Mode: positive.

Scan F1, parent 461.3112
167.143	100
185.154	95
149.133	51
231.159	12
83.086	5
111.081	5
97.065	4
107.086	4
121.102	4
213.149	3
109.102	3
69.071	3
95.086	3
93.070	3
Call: Tentative composition C24H45O8+. RT 791 s.
Assigned peaks: 83.086 = C6H11+; 97.065 = C6H9O+; 111.081 = C7H11O+; 149.133 = C11H17+; 167.143 = C11H19O+; 185.154 = C11H21O2+; 231.159 = C12H23O4+

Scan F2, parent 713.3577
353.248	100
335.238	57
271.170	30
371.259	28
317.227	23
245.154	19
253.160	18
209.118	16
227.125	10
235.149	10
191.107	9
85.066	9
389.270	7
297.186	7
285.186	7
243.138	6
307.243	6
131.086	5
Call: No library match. Ranked ion formulas (unconfirmed): C32H57O17+ 0.26. By mass alone: 131.086 C10H11+, 85.066 C5H9O+. RT 802 s.

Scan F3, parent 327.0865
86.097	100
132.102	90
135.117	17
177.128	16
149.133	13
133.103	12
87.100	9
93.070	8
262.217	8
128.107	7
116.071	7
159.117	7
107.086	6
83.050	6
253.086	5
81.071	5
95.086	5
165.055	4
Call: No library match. No confident formula. By mass alone: 116.071 C5H10NO2+, 107.086 C8H11+, 93.070 C7H9+, 86.097 C5H12N+, 83.050 C5H7O+. RT 803 s.

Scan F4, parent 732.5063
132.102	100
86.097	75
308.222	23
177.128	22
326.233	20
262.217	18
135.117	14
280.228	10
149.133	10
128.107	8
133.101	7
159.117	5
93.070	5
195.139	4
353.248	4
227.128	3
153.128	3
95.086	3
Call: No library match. Ranked ion formulas (unconfirmed): C42H70NO9+ 0.70. If right, neutral C42H69NO9, [M+H]+. If C42H70NO9+: fragment formulas: 326.233 C18H32NO4+, 308.222 C18H30NO3+, 280.228 C17H30NO2+, 262.217 C17H28NO+, 195.139 C12H19O2+, 177.128 C12H17O+, 159.117 C12H15+, 149.133 C11H17+, 135.117 C10H15+, 133.101 C10H13+, 132.102 C6H14NO2+, 128.107 C7H14NO+, 93.070 C7H9+, 86.097 C5H12N+. RT 801 s.

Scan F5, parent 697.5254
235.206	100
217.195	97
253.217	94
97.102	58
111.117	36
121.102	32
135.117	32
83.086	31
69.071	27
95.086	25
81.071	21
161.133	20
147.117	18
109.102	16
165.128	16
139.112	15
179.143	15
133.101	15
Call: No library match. Ranked ion formulas (unconfirmed): C40H73O9+ 0.83. If right, neutral C40H72O9, [M+H]+. If C40H73O9+: main product ions: 253.217 C16H29O2+, 235.206 C16H27O+, 217.195 C16H25+, 179.143 C12H19O+, 165.128 C11H17O+, 161.133 C12H17+, 147.117 C11H15+, 139.112 C9H15O+, 135.117 C10H15+, 133.101 C10H13+, 121.102 C9H13+, 111.117 C8H15+, 109.102 C8H13+, 97.102 C7H13+, 95.086 C7H11+, 83.086 C6H11+, 81.071 C6H9+, 69.071 C5H9+. RT 795 s.

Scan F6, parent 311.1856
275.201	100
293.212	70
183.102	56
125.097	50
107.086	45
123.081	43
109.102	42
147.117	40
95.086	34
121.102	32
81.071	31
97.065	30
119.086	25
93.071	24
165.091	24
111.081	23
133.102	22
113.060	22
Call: Tentative composition C17H27O5+. RT 807 s.
Assigned peaks: 81.071 = C6H9+; 93.071 = C7H9+; 95.086 = C7H11+; 97.065 = C6H9O+; 107.086 = C8H11+; 109.102 = C8H13+; 111.081 = C7H11O+; 113.060 = C6H9O2+; 119.086 = C9H11+; 121.102 = C9H13+; 123.081 = C8H11O+; 125.097 = C8H13O+; 133.102 = C10H13+; 147.117 = C11H15+; 165.091 = C10H13O2+; 183.102 = C10H15O3+

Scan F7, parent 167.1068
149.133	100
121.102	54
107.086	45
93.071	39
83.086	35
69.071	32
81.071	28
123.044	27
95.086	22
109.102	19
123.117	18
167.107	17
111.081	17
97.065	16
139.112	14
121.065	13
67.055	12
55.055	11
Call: Composition C10H15O2+; not identified further. RT 789 s.
Assigned peaks: 55.055 = C4H7+; 67.055 = C5H7+; 69.071 = C5H9+ loss of C5H6O2; 81.071 = C6H9+ loss of C4H6O2; 83.086 = C6H11+ loss of C4H4O2; 93.071 = C7H9+ loss of C3H6O2; 95.086 = C7H11+ loss of C3H4O2; 97.065 = C6H9O+ loss of C4H6O; 107.086 = C8H11+ loss of C2H4O2; 109.102 = C8H13+ loss of C2H2O2; 111.081 = C7H11O+ loss of C3H4O; 121.065 = C8H9O+ loss of C2H6O; 121.102 = C9H13+ loss of CH2O2; 123.044 = C7H7O2+ loss of C3H8; 123.117 = C9H15+ loss of CO2; 139.112 = C9H15O+ loss of CO; 167.107 = C10H15O2+ (precursor)

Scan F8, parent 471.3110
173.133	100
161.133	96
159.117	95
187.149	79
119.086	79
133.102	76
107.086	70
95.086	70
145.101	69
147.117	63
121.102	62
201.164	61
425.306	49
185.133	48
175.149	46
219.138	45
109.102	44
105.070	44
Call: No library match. No confident formula. Losses from the precursor: CH2O2 to 425.306. By mass alone: 173.133 C13H17+, 161.133 C12H17+, 159.117 C12H15+, 147.117 C11H15+, 145.101 C11H13+, 133.102 C10H13+, 121.102 C9H13+, 119.086 C9H11+, 109.102 C8H13+, 107.086 C8H11+, 105.070 C8H9+, 95.086 C7H11+. RT 789 s.

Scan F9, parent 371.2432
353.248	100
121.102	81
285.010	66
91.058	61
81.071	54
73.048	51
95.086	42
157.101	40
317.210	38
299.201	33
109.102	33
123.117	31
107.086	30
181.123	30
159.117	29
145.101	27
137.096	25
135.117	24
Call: Tentative composition C20H35O6+. RT 789 s.
Assigned peaks: 81.071 = C6H9+; 95.086 = C7H11+; 107.086 = C8H11+; 109.102 = C8H13+; 121.102 = C9H13+; 123.117 = C9H15+; 135.117 = C10H15+; 137.096 = C9H13O+; 145.101 = C11H13+; 157.101 = C12H13+; 159.117 = C12H15+; 181.123 = C11H17O2+; 299.201 = C20H27O2+ loss of H8O4

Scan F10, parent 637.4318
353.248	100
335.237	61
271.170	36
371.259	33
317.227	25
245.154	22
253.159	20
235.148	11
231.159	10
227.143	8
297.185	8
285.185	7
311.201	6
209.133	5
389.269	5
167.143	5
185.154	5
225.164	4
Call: Tentative composition C36H61O9+. This ion alone may not settle the call. RT 801 s.
Assigned peaks: 167.143 = C11H19O+; 185.154 = C11H21O2+; 209.133 = C16H17+; 227.143 = C16H19O+; 231.159 = C12H23O4+; 235.148 = C18H19+; 245.154 = C16H21O2+; 253.159 = C18H21O+; 271.170 = C18H23O2+; 285.185 = C19H25O2+; 297.185 = C20H25O2+; 311.201 = C21H27O2+; 317.227 = C24H29+; 335.237 = C24H31O+; 371.259 = C24H35O3+; 389.269 = C24H37O4+

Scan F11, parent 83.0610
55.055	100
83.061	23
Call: C4H7N2+; most likely C4H6N2 as [M+H]+. No structure assigned. RT 798 s.

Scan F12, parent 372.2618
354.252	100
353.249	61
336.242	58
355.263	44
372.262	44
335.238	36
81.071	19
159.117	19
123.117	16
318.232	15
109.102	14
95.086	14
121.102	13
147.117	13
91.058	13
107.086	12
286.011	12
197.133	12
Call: Composition C24H35O3+; not identified further. What was isolated is the M+1 isotope of that ion. RT 801 s.

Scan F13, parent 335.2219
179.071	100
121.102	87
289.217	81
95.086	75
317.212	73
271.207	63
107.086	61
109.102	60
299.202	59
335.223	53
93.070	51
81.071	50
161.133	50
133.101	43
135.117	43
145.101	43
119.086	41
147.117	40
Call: C20H31O4+; most likely C20H30O4 as [M+H]+. No structure assigned. RT 792 s.
Assigned peaks: 81.071 = C6H9+; 93.070 = C7H9+; 95.086 = C7H11+; 107.086 = C8H11+; 109.102 = C8H13+; 119.086 = C9H11+; 121.102 = C9H13+; 133.101 = C10H13+; 135.117 = C10H15+; 145.101 = C11H13+; 147.117 = C11H15+; 161.133 = C12H17+; 179.071 = C10H11O3+; 271.207 = C19H27O+ loss of CH2O2 + H2O; 289.217 = C19H29O2+ loss of CH2O2; 299.202 = C20H27O2+ loss of 2 H2O; 317.212 = C20H29O3+ loss of H2O; 335.223 = C20H31O4+ (precursor)
Chance of each structure for C20H30O4 [M+H]+: CC1(C(=O)O)CCCC2(C)C3CCC4CC3(CCC12)CC4C(=O)O, p=8%; C=CC1(C)CC(O)C2(CCC3C(C)(C(=O)O)CCCC3(C)C2=O)C1, p=6%; Agathic acid, C=C1CCC2C(C)(C(=O)O)CCCC2(C)C1CCC(C)=CC(=O)O, p=4%; CC1(O)C(=O)C23CCC4C(C)(C(=O)O)CCCC4(C)C2CCC1C3, p=4%; none of these, p=78%

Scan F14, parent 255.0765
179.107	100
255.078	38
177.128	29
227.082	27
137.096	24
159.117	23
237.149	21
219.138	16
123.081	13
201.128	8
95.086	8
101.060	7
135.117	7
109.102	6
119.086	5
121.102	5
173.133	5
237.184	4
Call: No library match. No confident formula. Losses from the precursor: CO to 227.082. By mass alone: 159.117 C12H15+, 135.117 C10H15+, 109.102 C8H13+, 101.060 C5H9O2+. RT 805 s.

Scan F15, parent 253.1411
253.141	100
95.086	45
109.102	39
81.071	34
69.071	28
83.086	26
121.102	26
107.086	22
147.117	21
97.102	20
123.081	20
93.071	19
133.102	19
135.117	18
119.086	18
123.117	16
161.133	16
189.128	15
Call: C12H22NaO4+; most likely C12H22O4 as [M+Na]+. No structure assigned. RT 791 s.
Assigned peaks: 69.071 = C5H9+; 81.071 = C6H9+; 83.086 = C6H11+; 93.071 = C7H9+; 95.086 = C7H11+; 97.102 = C7H13+; 107.086 = C8H11+; 109.102 = C8H13+; 119.086 = C9H11+; 121.102 = C9H13+; 123.081 = C8H11O+; 123.117 = C9H15+; 133.102 = C10H13+; 135.117 = C10H15+; 147.117 = C11H15+; 161.133 = C12H17+ loss of H5NaO4; 253.141 = C12H22NaO4+ (precursor)

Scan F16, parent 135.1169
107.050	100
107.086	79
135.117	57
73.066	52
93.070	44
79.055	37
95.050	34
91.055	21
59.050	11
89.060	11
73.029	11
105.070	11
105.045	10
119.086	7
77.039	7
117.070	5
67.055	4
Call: Composition C10H15+; not identified further. RT 796 s.

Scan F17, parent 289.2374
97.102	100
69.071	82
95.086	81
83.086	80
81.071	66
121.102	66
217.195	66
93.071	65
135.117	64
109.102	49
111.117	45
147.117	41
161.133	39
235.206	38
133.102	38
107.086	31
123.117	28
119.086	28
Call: C16H33O4+; most likely C16H32O4 as [M+H]+. No structure assigned. Likely class: Fatty Acyls. RT 792 s.
Assigned peaks: 69.071 = C5H9+; 81.071 = C6H9+; 83.086 = C6H11+; 93.071 = C7H9+; 95.086 = C7H11+; 97.102 = C7H13+; 107.086 = C8H11+; 109.102 = C8H13+; 111.117 = C8H15+; 119.086 = C9H11+; 121.102 = C9H13+; 123.117 = C9H15+; 133.102 = C10H13+; 135.117 = C10H15+; 147.117 = C11H15+; 217.195 = C16H25+ loss of H8O4; 235.206 = C16H27O+ loss of 3 H2O
Chance of each structure for C16H32O4 [M+H]+: 10,16-dihydroxyhexadecanoic acid, O=C(O)CCCCCCCCC(O)CCCCCCO, p=13%; 9,16-dihydroxy-palmitic acid, O=C(O)CCCCCCCC(O)CCCCCCCO, p=5%; 11,16-dihydroxyhexadecanoic acid, O=C(O)CCCCCCCCCC(O)CCCCCO, p=3%; none of these, p=79%

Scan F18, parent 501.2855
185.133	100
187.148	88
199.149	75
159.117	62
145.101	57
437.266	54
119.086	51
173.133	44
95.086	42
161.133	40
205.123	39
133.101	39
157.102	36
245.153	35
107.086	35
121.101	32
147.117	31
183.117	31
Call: C29H41O7+; most likely C29H40O7 as [M+H]+. No structure assigned. RT 788 s.
Assigned peaks: 95.086 = C7H11+; 107.086 = C8H11+; 119.086 = C9H11+; 121.101 = C9H13+; 133.101 = C10H13+; 145.101 = C11H13+; 147.117 = C11H15+; 157.102 = C12H13+; 159.117 = C12H15+; 161.133 = C12H17+; 173.133 = C13H17+; 183.117 = C14H15+; 185.133 = C14H17+; 187.148 = C14H19+; 199.149 = C15H19+; 205.123 = C13H17O2+; 245.153 = C16H21O2+

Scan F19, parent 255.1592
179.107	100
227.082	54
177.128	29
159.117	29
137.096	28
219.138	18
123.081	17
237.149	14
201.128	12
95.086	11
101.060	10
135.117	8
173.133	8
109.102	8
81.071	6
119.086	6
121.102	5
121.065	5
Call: C14H23O4+; most likely C14H22O4 as [M+H]+. No structure assigned. RT 806 s.
Assigned peaks: 81.071 = C6H9+; 95.086 = C7H11+; 101.060 = C5H9O2+; 109.102 = C8H13+; 119.086 = C9H11+; 121.065 = C8H9O+; 121.102 = C9H13+; 123.081 = C8H11O+; 135.117 = C10H15+; 137.096 = C9H13O+; 159.117 = C12H15+ loss of C2H8O4; 173.133 = C13H17+ loss of CH6O4; 177.128 = C12H17O+ loss of C2H6O3; 179.107 = C11H15O2+ loss of C3H8O2; 201.128 = C14H17O+ loss of 3 H2O; 219.138 = C14H19O2+ loss of 2 H2O; 237.149 = C14H21O3+ loss of H2O

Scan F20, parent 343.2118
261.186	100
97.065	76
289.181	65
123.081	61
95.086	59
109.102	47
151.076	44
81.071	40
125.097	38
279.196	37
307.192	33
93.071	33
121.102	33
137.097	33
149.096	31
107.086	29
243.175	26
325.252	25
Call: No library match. No confident formula. Losses from the precursor: 2 H2O to 307.192, 3 H2O to 289.181, CH2O2 + H2O to 279.196. By mass alone: 121.102 C9H13+, 109.102 C8H13+, 107.086 C8H11+, 97.065 C6H9O+, 95.086 C7H11+, 93.071 C7H9+, 81.071 C6H9+. RT 805 s.

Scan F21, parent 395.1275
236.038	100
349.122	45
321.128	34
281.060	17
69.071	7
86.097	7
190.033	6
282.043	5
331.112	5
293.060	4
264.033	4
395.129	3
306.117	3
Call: C18H23N2O6S+; most likely C18H22N2O6S as [M+H]+. No structure assigned. Likely class: Carboxylic acids and derivatives. RT 802 s.
Assigned peaks: 69.071 = C5H9+; 86.097 = C5H12N+; 190.033 = C10H8NOS+; 236.038 = C11H10NO3S+; 281.060 = C12H13N2O4S+; 293.060 = C13H13N2O4S+; 321.128 = C16H21N2O3S+ loss of C2H2O3; 331.112 = C17H19N2O3S+ loss of CH2O2 + H2O; 349.122 = C17H21N2O4S+ loss of CH2O2; 395.129 = C18H23N2O6S+ (precursor)

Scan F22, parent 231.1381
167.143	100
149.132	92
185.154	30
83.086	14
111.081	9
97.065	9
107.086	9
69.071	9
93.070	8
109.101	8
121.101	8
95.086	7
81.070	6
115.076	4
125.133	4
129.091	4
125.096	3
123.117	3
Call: Composition C15H19O2+; not identified further. RT 790 s.

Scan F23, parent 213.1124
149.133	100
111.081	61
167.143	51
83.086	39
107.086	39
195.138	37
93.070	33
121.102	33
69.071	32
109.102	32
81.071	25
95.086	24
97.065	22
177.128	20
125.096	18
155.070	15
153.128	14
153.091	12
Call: Composition C11H17O4+; not identified further. RT 797 s.
Assigned peaks: 69.071 = C5H9+; 81.071 = C6H9+; 83.086 = C6H11+; 93.070 = C7H9+; 95.086 = C7H11+; 97.065 = C6H9O+; 107.086 = C8H11+; 109.102 = C8H13+; 111.081 = C7H11O+; 121.102 = C9H13+ loss of C2H4O4; 125.096 = C8H13O+ loss of C3H4O3; 153.091 = C9H13O2+ loss of C2H4O2; 155.070 = C8H11O3+ loss of C3H6O

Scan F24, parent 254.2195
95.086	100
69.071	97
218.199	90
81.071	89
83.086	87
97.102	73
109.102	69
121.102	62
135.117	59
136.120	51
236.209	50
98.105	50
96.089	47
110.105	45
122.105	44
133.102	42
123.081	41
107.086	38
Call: Composition C16H29O2+; not identified further. What was isolated is the M+1 isotope of that ion. RT 793 s.

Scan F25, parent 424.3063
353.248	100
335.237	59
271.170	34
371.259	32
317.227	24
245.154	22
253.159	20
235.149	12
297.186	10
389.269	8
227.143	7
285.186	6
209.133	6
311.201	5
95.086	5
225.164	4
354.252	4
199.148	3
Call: Tentatively 7-Ketodeoxycholic acid, CC(CCC(=O)O)C1CCC2C3C(=O)CC4CC(O)CCC4(C)C3CC(O)C12C (C24H38O5, [M+NH4]+). Likely class: Steroids and steroid derivatives. RT 799 s.
Assigned peaks: 95.086 = C7H11+; 209.133 = C16H17+; 227.143 = C16H19O+; 311.201 = C21H27O2+; 335.237 = C24H31O+ loss of H11NO4; 353.248 = C24H33O2+ loss of H9NO3; 371.259 = C24H35O3+ loss of 2 H2O + NH3; 389.269 = C24H37O4+ loss of H2O + NH3
Chance of each structure for C24H38O5 [M+NH4]+: 7-Ketodeoxycholic acid, CC(CCC(=O)O)C1CCC2C3C(=O)CC4CC(O)CCC4(C)C3CC(O)C12C, p=67%; none of these, p=33%

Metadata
Organism: Mus musculus
Acquired on: Q-Exactive
Study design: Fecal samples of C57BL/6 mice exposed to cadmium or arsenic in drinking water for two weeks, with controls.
Strain: C57BL/6
Method: nanoLC Q-Exactive positive DDA
Material: feces
Medium: drinking water
Time: 2 weeks exposure
Project: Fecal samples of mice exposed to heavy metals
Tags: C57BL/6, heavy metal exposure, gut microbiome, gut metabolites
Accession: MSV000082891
